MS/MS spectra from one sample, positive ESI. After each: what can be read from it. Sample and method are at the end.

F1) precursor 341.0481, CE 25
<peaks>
57.0696 ... 4% = C4H9+
70.0649 ... 4%
71.0852 ... 2%
95.0851 ... 2%
96.0440 ... 3%
116.0703 ... 2%
148.1119 ... 4%
155.0813 ... 2%
165.0156 ... 100% = C6H6NaO4+
165.1017 ... 3%
166.0191 ... 4%
166.0861 ... 13%
166.1223 ... 5%
167.9740 ... 6%
176.0704 ... 12%
181.0105 ... 3%
199.0211 ... 9% = C6H8NaO6+
199.1075 ... 3%
220.0274 ... 2%
226.1185 ... 3%
227.1021 ... 4%
238.0023 ... 2%
243.0177 ... 5%
244.0125 ... 5%
261.0284 ... 9%
262.0228 ... 7%
323.0661 ... 3%
341.0480 ... 10% = C12H14NaO10+ precursor
</peaks>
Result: Tentative composition C12H14NaO10+. This scan alone may not settle the call.

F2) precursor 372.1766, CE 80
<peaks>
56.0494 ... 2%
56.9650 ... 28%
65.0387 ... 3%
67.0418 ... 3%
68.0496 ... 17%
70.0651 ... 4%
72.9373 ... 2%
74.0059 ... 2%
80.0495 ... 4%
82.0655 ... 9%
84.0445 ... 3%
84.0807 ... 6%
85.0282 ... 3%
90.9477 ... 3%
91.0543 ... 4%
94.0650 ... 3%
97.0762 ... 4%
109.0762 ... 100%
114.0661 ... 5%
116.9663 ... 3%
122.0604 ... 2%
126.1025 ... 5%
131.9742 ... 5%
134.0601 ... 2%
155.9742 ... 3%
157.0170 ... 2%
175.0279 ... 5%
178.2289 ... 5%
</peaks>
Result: Fragments with one fitting formula: 126.1025 C6H12N3+, 109.0762 C6H9N2+, 84.0807 C5H10N+, 82.0655 C5H8N+, 68.0496 C4H6N+. Ranked ion formulas (unconfirmed): C16H26N3O7+ 0.17. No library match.

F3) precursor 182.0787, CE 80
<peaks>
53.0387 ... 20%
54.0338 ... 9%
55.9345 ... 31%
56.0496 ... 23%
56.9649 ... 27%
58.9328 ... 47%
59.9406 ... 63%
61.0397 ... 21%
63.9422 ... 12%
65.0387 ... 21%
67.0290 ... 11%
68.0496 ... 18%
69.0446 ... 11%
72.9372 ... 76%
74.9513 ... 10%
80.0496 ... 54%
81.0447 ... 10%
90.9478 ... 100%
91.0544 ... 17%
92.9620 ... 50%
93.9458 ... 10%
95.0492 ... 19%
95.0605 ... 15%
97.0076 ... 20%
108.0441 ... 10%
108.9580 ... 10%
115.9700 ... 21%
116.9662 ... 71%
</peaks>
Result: Fragments with one fitting formula: 108.0441 C6H6NO+, 68.0496 C4H6N+, 56.0496 C3H6N+, 54.0338 C3H4N+, 53.0387 C4H5+. No formula scored well. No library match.

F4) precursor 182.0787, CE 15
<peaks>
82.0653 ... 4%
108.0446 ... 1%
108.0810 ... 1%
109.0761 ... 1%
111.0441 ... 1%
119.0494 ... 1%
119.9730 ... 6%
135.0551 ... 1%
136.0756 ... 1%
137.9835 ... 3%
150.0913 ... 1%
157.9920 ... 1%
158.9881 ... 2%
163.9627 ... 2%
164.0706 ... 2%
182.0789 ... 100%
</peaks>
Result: Fragments with one fitting formula: 135.0551 C7H7N2O+, 109.0761 C6H9N2+, 108.0446 C6H6NO+, 82.0653 C5H8N+. No formula scored well. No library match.

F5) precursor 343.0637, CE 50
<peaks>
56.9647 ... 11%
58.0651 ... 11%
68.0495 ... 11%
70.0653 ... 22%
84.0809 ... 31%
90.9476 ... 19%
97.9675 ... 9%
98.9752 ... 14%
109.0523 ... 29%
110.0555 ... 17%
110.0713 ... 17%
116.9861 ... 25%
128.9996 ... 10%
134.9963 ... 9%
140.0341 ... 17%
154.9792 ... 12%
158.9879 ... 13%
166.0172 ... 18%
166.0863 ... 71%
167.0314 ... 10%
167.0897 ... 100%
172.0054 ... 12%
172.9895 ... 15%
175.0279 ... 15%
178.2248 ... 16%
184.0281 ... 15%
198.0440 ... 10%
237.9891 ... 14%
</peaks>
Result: Losses from the precursor: C6H8O6 to 167.0314. Fragments with one fitting formula: 140.0341 C6H6NO3+, 110.0713 C5H8N3+, 84.0809 C5H10N+, 70.0653 C4H8N+, 68.0495 C4H6N+, 58.0651 C3H8N+. Commonly read as 110.0713 (histidine immonium), 84.0809 (lysine or pipecolate immonium), 70.0653 (proline immonium), though other structures fit. No formula scored well. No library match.

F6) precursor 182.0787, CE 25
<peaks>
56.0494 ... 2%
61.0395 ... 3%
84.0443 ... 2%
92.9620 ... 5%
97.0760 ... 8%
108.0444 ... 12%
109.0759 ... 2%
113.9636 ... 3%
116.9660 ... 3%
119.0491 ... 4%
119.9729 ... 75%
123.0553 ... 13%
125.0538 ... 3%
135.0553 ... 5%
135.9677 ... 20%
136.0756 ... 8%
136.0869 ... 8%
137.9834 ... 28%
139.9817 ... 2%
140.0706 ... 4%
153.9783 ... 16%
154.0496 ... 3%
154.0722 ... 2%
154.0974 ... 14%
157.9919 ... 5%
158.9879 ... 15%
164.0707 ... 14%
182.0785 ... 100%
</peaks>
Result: Fragments with one fitting formula: 140.0706 C7H10NO2+, 136.0869 C7H10N3+, 123.0553 C6H7N2O+, 108.0444 C6H6NO+. No formula scored well. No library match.

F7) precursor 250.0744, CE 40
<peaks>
55.0542 ... 5% = C4H7+
56.9647 ... 5%
58.0653 ... 27% = C3H8N+
58.9950 ... 9% = C2H3S+
73.0107 ... 5% = C3H5S+
76.0219 ... 13% = C2H6NS+
83.0493 ... 36% = C5H7O+
87.0440 ... 6% = C4H7O2+
88.0217 ... 100% = C3H6NS+
93.0699 ... 6% = C7H9+
100.0218 ... 14% = C4H6NS+
101.0058 ... 54% = C4H5OS+
101.0248 ... 12%
111.0443 ... 33% = C6H7O2+
112.0215 ... 8% = C5H6NS+
116.0165 ... 8% = C4H6NOS+
117.0199 ... 6%
122.0270 ... 7% = C3H8NO2S+
129.0546 ... 7% = C6H9O3+
134.0272 ... 46% = C4H8NO2S+
136.0754 ... 8% = C8H10NO+
140.0162 ... 6% = C6H6NOS+
181.9899 ... 5%
183.9902 ... 7%
184.0084 ... 5%
186.0219 ... 8% = C7H8NO3S+
186.0913 ... 6%
204.0518 ... 5%
</peaks>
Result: Tentative composition C9H16NO5S+.

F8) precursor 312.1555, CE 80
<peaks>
55.0542 ... 6% = C4H7+
56.0494 ... 3%
56.9649 ... 18%
58.0650 ... 10% = C3H8N+
58.9327 ... 3%
70.0286 ... 9% = C3H4NO+
70.0651 ... 6% = C4H8N+
72.0444 ... 7% = C3H6NO+
75.9354 ... 3%
79.0541 ... 3%
84.0807 ... 7% = C5H10N+
84.9598 ... 3%
90.9476 ... 6%
91.0542 ... 6% = C7H7+
91.9667 ... 4%
92.0574 ... 3%
95.0491 ... 7% = C6H7O+
100.0758 ... 100% = C5H10NO+
108.9585 ... 3%
115.9699 ... 3%
116.9660 ... 8%
134.0598 ... 3%
136.0757 ... 17% = C8H10NO+
148.9427 ... 3%
184.0522 ... 3%
190.9337 ... 3%
196.9442 ... 3%
235.2029 ... 3%
</peaks>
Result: The ion is C14H22N3O5+. This scan alone may not settle the call.

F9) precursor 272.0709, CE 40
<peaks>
62.0602 ... 10% = C2H8NO+
70.0652 ... 11% = C4H8N+
72.0809 ... 8% = C4H10N+
84.0809 ... 12% = C5H10N+
84.9598 ... 7%
85.0285 ... 8% = C4H5O2+
87.0264 ... 7% = C4H7S+
95.0605 ... 10% = C5H7N2+
96.0685 ... 65%
97.0764 ... 34% = C5H9N2+
98.0602 ... 8% = C5H8NO+
109.0764 ... 7% = C6H9N2+
112.0509 ... 100% = C4H6N3O+
114.0663 ... 12% = C4H8N3O+
123.0556 ... 6% = C6H7N2O+
125.0711 ... 7% = C6H9N2O+
138.1028 ... 9% = C7H12N3+
139.0329 ... 48% = C6H7N2S+
141.0662 ... 47% = C6H9N2O2+
142.0177 ... 10% = C2H8NO4S+
143.0164 ... 13% = C6H7O2S+
150.1029 ... 10% = C8H12N3+
156.0594 ... 92% = C6H10N3S+
160.0282 ... 17%
180.0772 ... 10% = C8H10N3O2+
184.0288 ... 18%
194.0969 ... 8%
202.0390 ... 9%
</peaks>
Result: Ion C10H14N3O4S+, likely [M+H]+ of C10H13N3O4S; structure open. This scan alone may not settle the call.

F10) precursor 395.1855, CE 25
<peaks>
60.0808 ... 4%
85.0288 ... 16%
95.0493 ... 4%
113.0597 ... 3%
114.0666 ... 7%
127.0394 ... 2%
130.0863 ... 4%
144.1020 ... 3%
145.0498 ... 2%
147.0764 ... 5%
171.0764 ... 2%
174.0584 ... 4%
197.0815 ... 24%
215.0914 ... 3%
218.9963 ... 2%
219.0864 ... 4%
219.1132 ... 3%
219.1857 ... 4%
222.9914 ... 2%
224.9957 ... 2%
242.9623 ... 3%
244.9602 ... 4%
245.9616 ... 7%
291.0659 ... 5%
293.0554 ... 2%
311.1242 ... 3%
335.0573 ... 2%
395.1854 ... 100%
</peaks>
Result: Fragments with one fitting formula: 171.0764 C7H11N2O3+, 147.0764 C5H11N2O3+, 145.0498 C6H9O4+, 144.1020 C7H14NO2+, 130.0863 C6H12NO2+, 127.0394 C6H7O3+, 114.0666 C4H8N3O+, 113.0597 C6H9O2+, 95.0493 C6H7O+, 85.0288 C4H5O2+, 60.0808 C3H10N+. Commonly read as 85.0288 (the acylcarnitine marker), though other structures fit. No formula scored well. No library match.

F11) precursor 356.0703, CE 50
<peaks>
54.0120 ... 3%
56.9649 ... 4%
70.0654 ... 3%
84.0445 ... 4%
110.0713 ... 6% = C5H8N3+
121.0646 ... 9% = C8H9O+
121.8322 ... 3%
122.0601 ... 5% = C7H8NO+
125.0240 ... 2%
135.0555 ... 4% = C7H7N2O+
136.0754 ... 4%
136.1181 ... 4%
142.0173 ... 8%
142.9789 ... 2%
153.8982 ... 2%
156.0110 ... 4%
160.0281 ... 5%
162.0550 ... 19% = C9H8NO2+
162.0916 ... 18% = C10H12NO+
172.9525 ... 7%
179.0303 ... 22% = C4H7N2O6+
180.0656 ... 7% = C9H10NO3+
180.1020 ... 100% = C10H14NO2+
184.0281 ... 7%
202.0389 ... 4%
229.9968 ... 4%
263.8364 ... 4%
</peaks>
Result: Tentative composition C11H15N3NaO9+. Another ion of the same compound would help confirm this.

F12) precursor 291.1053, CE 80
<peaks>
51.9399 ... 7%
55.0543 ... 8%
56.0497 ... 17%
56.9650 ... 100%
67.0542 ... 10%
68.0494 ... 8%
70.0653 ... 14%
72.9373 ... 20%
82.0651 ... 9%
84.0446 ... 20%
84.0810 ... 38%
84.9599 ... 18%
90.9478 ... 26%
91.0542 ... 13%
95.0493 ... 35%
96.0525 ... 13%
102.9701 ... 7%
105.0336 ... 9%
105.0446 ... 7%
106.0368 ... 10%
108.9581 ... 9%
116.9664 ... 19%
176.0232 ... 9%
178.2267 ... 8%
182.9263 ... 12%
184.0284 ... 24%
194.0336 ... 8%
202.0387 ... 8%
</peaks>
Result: Fragments with one fitting formula: 105.0446 C6H5N2+, 95.0493 C6H7O+, 91.0542 C7H7+, 84.0810 C5H10N+, 84.0446 C4H6NO+, 82.0651 C5H8N+, 70.0653 C4H8N+, 68.0494 C4H6N+, 67.0542 C5H7+, 56.0497 C3H6N+, 55.0543 C4H7+. Commonly read as 84.0810 (lysine or pipecolate immonium), 84.0446 (glutamate or glutamine fragment), though other structures fit. No formula scored well. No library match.

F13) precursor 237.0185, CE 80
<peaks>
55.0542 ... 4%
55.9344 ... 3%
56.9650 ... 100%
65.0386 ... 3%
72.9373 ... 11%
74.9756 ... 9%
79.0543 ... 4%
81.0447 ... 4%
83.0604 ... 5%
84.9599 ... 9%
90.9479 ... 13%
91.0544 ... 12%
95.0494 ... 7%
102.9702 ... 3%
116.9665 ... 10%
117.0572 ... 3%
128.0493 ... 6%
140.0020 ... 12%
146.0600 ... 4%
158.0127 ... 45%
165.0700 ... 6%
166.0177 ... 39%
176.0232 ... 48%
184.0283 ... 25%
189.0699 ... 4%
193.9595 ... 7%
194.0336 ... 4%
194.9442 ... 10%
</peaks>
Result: Fragments with one fitting formula: 83.0604 C4H7N2+. No formula scored well. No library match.

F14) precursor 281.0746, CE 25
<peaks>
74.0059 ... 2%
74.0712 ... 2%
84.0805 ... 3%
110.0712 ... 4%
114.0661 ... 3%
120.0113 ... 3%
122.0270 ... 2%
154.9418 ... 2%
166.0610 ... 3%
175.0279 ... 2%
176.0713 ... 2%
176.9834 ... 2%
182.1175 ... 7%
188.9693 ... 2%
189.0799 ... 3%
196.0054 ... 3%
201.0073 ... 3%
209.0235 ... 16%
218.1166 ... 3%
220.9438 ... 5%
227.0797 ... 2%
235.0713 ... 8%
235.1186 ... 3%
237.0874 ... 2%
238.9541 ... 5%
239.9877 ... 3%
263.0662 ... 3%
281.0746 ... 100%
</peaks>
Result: Fragments with one fitting formula: 114.0661 C4H8N3O+, 110.0712 C5H8N3+, 84.0805 C5H10N+, 74.0712 C2H8N3+. Commonly read as 110.0712 (histidine immonium), 84.0805 (lysine or pipecolate immonium), though other structures fit. No formula scored well. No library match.

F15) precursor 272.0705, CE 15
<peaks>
62.0603 ... 5% = C2H8NO+
72.0809 ... 3% = C4H10N+
97.0762 ... 2% = C5H9N2+
112.0509 ... 20% = C4H6N3O+
114.0662 ... 2% = C4H8N3O+
141.0660 ... 4% = C6H9N2O2+
143.0165 ... 17% = C6H7O2S+
156.0593 ... 24% = C6H10N3S+
186.0198 ... 2%
190.0613 ... 2% = C9H8N3O2+
209.0793 ... 2%
212.0233 ... 2%
212.9367 ... 2%
226.0389 ... 2%
228.0804 ... 11% = C9H14N3O2S+
229.9395 ... 2%
229.9979 ... 2%
230.0334 ... 8%
244.0499 ... 2%
248.0436 ... 1%
248.9014 ... 1%
254.0451 ... 1%
254.0598 ... 8% = C10H12N3O3S+
254.1027 ... 2%
254.1631 ... 1%
255.2328 ... 2%
262.0612 ... 2%
272.0705 ... 100% = C10H14N3O4S+ precursor
</peaks>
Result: Ion C10H14N3O4S+, likely [M+H]+ of C10H13N3O4S; structure open. This scan alone may not settle the call.

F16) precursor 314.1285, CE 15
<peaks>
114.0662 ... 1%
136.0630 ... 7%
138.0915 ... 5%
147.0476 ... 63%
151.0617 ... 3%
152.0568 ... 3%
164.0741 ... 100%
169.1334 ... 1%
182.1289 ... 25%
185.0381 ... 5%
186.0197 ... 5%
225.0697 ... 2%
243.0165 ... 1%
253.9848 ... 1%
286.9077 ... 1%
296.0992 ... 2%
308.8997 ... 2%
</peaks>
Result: Fragments with one fitting formula: 138.0915 C8H12NO+. No formula scored well. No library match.

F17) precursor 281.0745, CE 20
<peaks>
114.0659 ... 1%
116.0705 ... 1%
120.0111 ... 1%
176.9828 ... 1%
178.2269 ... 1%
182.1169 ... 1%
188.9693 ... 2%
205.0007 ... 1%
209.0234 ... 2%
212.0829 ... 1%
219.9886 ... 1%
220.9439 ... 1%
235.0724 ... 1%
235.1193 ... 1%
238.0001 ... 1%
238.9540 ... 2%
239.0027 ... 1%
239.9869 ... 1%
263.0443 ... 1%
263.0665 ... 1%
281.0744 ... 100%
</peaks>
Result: Fragments with one fitting formula: 116.0705 C5H10NO2+, 114.0659 C4H8N3O+. No formula scored well. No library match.

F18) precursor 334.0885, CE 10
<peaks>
158.0561 ... 96% = C5H8N3O3+
204.9731 ... 2%
229.9937 ... 1%
334.0884 ... 100% = C11H16N3O9+ precursor
</peaks>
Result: Tentative composition C11H16N3O9+.

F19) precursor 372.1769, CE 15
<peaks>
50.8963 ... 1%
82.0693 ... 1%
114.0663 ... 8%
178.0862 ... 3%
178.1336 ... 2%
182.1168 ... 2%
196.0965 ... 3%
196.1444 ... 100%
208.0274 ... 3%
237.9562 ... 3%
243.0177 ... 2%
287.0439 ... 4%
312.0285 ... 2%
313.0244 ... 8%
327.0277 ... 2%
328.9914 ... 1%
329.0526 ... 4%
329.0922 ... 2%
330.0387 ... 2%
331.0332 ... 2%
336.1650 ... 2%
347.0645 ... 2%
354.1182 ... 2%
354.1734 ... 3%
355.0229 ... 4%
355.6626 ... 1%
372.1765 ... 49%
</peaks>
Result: Losses from the precursor: C6H8O6 to 196.1444. Fragments with one fitting formula: 114.0663 C4H8N3O+. No formula scored well. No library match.

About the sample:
Source given for the study: Homo sapiens
Dataset: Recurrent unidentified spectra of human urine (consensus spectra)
